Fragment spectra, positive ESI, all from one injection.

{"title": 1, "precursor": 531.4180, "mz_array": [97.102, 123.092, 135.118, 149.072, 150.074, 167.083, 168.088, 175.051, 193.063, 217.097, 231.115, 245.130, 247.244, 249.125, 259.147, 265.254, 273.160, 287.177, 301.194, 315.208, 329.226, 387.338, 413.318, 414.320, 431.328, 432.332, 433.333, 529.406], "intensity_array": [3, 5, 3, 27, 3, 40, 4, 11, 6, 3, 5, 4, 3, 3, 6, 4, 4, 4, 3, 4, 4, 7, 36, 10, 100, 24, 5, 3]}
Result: Likely formula C32H54N2O4 ([M+H]+, ion C32H55N2O4+). tR 538 s.
Peak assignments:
  123.092 = C7H11N2+
  149.072 = C8H9N2O+
  167.083 = C8H11N2O2+
  175.051 = C9H7N2O2+
  273.160 = C16H21N2O2+
  315.208 = C19H27N2O2+
  329.226 = C20H29N2O2+
  387.338 = C25H43N2O+

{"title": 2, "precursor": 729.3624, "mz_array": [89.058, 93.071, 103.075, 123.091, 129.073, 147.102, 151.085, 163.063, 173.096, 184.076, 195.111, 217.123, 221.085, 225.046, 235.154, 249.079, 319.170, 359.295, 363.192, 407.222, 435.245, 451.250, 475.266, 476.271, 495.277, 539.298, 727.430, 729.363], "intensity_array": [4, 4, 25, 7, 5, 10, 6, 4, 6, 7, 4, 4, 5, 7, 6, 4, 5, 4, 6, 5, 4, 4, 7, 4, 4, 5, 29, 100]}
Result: Fragments with one fitting formula: 93.071 C7H9+, 89.058 C4H9O2+. tR 565 s.

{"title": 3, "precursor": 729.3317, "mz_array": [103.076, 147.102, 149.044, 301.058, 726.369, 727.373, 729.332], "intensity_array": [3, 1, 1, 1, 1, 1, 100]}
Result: Tentative formulas, best first: C35H53O16+, score 0.12. tR 580 s.

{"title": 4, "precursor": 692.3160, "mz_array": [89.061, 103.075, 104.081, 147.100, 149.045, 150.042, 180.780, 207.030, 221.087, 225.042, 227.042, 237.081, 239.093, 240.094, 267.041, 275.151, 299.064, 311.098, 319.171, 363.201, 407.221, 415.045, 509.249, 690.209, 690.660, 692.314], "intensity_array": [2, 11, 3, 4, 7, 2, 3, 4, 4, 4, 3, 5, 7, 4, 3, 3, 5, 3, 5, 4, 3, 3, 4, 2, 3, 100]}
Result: Fragments with one fitting formula: 104.081 C3H10N3O+, 89.061 C4H9O2+. Often a marker: 89.061 (polyethylene glycol unit); isomers are possible. tR 640 s.

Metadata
Mass spectrometer: maXis
Run type: blank
Method: C18 reversed phase, positive mode, LC-MS/MS, maXis Impact
Study: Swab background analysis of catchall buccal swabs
Keywords: Swab background
Repository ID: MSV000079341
